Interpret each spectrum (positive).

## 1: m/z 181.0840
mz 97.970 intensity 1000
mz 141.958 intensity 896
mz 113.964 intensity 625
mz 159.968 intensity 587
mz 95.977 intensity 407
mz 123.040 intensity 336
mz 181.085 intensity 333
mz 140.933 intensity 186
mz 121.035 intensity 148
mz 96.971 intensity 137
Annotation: Reads as inorganic or metal-containing ion. RT 2.8 min.

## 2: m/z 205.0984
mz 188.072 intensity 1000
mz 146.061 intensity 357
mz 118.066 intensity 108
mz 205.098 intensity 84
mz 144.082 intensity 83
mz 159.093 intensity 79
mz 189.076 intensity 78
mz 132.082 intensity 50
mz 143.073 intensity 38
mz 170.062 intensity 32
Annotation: Best ion formula, uncertain: C11H13N2O2+. A better scan would help confirm this. RT 2.9 min.

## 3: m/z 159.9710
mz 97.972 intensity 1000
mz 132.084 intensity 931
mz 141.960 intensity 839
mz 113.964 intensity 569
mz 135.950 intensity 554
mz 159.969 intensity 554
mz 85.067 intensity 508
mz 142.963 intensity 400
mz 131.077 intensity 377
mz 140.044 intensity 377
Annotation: Mass differences fit H2O to 141.960. RT 2.9 min.

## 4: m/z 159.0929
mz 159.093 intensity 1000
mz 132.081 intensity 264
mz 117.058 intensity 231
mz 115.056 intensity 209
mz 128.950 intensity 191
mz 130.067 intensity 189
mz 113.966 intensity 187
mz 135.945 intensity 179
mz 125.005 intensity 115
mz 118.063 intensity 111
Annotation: Not annotated. RT 2.9 min.

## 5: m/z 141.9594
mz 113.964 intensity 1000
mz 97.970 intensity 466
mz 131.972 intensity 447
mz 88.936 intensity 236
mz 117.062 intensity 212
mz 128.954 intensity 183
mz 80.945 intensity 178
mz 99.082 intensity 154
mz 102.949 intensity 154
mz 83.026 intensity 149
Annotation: Best ion formula, uncertain: C4NO3S+. This ion alone may not settle the call. Some main peaks are unassigned, so the spectrum may be mixed. RT 2.9 min.

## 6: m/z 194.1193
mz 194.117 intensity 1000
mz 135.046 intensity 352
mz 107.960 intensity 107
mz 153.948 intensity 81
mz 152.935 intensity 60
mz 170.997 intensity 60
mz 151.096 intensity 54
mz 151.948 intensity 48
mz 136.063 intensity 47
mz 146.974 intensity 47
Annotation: Reads as inorganic or metal-containing ion. A better scan would help confirm this. RT 2.9 min.

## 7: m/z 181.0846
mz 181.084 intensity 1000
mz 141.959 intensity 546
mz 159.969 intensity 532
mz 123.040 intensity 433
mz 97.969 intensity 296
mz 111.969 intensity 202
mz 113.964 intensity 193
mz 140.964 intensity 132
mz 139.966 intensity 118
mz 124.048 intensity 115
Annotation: Reads as inorganic or metal-containing ion. A better scan would help confirm this. RT 2.9 min.

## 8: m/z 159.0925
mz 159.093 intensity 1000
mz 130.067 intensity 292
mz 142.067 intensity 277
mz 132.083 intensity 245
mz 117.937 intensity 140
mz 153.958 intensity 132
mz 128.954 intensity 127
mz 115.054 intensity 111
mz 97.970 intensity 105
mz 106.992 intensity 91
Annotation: Composition C10H11N2+; not identified further. A better scan would help confirm this. RT 2.9 min.

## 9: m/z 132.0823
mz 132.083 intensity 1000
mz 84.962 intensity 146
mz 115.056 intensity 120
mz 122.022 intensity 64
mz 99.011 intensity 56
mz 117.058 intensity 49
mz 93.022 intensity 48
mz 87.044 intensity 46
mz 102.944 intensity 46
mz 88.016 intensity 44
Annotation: Mass differences fit NH3 to 115.056. RT 2.9 min.

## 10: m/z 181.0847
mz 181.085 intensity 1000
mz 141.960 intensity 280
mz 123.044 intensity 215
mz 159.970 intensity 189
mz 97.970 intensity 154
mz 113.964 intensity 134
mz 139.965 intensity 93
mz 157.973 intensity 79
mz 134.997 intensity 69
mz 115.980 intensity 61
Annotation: Reads as inorganic or metal-containing ion. A better scan would help confirm this. RT 3.0 min.

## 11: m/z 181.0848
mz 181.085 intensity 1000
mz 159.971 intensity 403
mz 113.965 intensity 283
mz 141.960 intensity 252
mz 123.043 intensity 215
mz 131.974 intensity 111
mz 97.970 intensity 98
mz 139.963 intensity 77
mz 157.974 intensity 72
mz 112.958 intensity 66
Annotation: Reads as inorganic or metal-containing ion. RT 3.0 min.

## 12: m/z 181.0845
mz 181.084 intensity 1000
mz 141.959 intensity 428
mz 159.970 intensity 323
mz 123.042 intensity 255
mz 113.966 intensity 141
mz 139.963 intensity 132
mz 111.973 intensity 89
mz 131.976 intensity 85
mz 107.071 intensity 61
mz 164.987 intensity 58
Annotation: Reads as inorganic or metal-containing ion. A better scan would help confirm this. RT 3.0 min.

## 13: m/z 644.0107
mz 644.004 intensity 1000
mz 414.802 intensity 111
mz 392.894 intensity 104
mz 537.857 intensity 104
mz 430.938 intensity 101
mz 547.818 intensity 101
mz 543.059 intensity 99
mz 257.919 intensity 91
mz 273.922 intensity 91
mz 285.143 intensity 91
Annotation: Reads as inorganic or metal-containing ion. RT 3.1 min.

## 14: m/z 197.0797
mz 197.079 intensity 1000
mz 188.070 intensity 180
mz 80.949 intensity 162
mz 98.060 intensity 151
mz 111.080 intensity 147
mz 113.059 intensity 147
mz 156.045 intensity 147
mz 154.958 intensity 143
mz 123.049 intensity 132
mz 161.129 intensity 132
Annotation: Mass differences fit C3H2O3 to 111.080. RT 3.1 min.

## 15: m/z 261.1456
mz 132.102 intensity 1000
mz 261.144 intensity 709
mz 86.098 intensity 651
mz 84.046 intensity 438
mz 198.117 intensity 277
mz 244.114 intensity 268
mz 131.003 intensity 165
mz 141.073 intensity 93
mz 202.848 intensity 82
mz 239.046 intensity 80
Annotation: [M+H]+ of C11H20N2O5; a weak lead is gamma-Glutamylleucine, CC(C)CC(NC(=O)CCC(N)C(=O)O)C(=O)O or something close to it. RT 3.1 min.

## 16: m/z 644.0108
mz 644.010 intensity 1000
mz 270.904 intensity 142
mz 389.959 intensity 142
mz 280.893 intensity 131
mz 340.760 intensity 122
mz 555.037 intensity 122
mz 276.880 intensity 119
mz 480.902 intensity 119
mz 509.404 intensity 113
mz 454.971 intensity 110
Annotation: Reads as inorganic or metal-containing ion. RT 3.2 min.

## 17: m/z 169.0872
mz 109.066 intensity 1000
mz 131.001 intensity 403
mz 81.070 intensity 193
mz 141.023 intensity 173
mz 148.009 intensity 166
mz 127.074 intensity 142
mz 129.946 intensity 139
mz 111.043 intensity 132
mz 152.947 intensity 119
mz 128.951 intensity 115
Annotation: Mass differences fit C2H4O2 to 109.066. RT 3.2 min.

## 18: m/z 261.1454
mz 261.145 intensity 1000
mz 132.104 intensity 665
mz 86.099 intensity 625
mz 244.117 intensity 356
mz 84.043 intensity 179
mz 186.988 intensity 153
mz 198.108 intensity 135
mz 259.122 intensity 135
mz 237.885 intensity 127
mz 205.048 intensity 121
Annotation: Best ion formula, uncertain: C11H21N2O5+. Some main peaks are unassigned, so the spectrum may be mixed. RT 3.2 min.

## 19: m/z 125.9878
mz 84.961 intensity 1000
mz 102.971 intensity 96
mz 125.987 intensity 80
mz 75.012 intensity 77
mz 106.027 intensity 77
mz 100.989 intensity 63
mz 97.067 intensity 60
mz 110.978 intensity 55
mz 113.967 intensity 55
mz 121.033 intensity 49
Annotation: Reads as inorganic or metal-containing ion. RT 3.2 min.

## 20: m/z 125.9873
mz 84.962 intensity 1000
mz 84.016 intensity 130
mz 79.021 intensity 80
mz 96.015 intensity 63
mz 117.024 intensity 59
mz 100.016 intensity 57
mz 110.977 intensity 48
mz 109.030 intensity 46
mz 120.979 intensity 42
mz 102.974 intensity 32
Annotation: Reads as inorganic or metal-containing ion. RT 3.3 min.

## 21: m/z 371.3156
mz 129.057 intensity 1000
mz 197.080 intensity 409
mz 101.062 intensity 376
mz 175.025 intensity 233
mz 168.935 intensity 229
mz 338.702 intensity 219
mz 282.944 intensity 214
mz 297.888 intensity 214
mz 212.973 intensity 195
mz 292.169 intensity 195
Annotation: Best ion formula, uncertain: C22H43O4+. A better scan would help confirm this. Some main peaks are unassigned, so the spectrum may be mixed. RT 3.3 min.

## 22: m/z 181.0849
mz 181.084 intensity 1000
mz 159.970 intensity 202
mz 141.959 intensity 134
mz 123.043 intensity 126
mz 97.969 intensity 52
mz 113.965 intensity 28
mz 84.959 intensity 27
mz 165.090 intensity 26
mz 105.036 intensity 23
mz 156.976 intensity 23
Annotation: Best ion formula, uncertain: C10H13O3+. A better scan would help confirm this. RT 3.3 min.

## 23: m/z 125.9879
mz 84.961 intensity 1000 (CH3Cl2+ loss of C2H3N)
mz 125.986 intensity 146 (precursor)
mz 102.971 intensity 135
mz 84.030 intensity 104
mz 120.043 intensity 100
mz 75.004 intensity 88
mz 97.992 intensity 77
mz 111.035 intensity 77
mz 84.015 intensity 75
mz 80.020 intensity 71
Annotation: Best ion formula, uncertain: C3H6Cl2N+. A better scan would help confirm this. RT 3.3 min.

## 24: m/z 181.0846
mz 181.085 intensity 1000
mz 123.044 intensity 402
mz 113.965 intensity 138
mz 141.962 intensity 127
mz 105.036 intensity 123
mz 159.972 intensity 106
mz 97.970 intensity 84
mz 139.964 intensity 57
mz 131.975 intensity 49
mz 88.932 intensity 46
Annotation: Reads as inorganic or metal-containing ion. A better scan would help confirm this. RT 3.3 min.

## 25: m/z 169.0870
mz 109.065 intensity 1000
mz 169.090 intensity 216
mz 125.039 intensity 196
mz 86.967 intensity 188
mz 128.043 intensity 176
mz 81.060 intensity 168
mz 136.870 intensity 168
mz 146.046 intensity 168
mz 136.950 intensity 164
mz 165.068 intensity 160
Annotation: Composition C9H13O3+; not identified further. A better scan would help confirm this. Some main peaks are unassigned, so the spectrum may be mixed. RT 3.3 min.

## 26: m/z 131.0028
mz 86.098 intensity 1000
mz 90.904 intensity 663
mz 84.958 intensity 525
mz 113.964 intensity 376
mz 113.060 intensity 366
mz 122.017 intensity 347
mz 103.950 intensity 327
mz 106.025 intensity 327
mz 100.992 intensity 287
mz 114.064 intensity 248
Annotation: Mass differences fit CH2O to 100.992. RT 3.3 min.

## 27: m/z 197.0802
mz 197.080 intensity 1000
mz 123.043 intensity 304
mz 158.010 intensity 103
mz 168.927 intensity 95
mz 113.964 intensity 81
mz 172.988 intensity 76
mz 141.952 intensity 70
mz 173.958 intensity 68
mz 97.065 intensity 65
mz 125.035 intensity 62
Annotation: Best ion formula, uncertain: C10H13O4+. This ion alone may not settle the call. RT 3.4 min.

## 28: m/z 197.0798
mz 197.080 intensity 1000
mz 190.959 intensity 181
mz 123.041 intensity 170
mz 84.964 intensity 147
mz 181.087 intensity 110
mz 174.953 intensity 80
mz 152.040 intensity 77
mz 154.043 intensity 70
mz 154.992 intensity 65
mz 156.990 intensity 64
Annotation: No annotation. RT 3.4 min.

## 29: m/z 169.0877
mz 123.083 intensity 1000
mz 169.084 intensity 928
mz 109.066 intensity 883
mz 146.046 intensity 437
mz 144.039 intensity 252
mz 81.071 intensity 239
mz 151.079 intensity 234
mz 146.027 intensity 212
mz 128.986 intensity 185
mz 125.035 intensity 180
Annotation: Mass differences fit CH2O2 to 123.083, C2H4O2 to 109.066. RT 3.4 min.

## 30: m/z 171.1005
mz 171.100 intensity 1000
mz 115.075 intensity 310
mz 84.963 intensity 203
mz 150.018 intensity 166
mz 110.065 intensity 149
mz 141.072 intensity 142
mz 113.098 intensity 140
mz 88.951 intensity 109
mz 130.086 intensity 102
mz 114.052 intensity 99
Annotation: Best ion formula, uncertain: C9H15O3+. A better scan would help confirm this. RT 3.4 min.

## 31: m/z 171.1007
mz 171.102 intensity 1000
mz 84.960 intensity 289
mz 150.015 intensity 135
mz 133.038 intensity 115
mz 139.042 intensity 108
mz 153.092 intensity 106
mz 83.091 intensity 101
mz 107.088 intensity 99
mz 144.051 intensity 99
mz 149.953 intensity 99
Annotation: Best ion formula, uncertain: C9H15O3+. A better scan would help confirm this. RT 3.4 min.

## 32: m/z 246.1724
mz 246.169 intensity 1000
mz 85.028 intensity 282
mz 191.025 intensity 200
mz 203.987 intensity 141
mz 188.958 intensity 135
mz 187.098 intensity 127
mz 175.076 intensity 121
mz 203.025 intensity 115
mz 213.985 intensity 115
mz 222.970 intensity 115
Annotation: Mass differences fit C3H9N to 187.098. RT 3.4 min.

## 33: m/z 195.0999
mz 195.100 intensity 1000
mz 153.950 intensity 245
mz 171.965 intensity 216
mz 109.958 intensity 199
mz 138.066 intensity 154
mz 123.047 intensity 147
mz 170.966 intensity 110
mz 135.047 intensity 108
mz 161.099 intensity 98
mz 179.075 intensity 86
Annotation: Not annotated. RT 3.5 min.

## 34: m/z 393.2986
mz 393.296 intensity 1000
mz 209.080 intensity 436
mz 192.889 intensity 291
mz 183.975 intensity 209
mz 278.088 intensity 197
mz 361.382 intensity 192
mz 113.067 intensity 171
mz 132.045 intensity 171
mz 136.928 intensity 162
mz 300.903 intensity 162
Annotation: Best ion formula, uncertain: C22H42NaO4+. This ion alone may not settle the call. Some main peaks are unassigned, so the spectrum may be mixed. RT 3.5 min.

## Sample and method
Organism or sample type: Mus musculus
Mass spectrometer: maXis 4G
Preparation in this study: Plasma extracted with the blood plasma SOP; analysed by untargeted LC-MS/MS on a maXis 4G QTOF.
Group: germ-free mouse
Data set: Nobel twin study blood plasma
MassIVE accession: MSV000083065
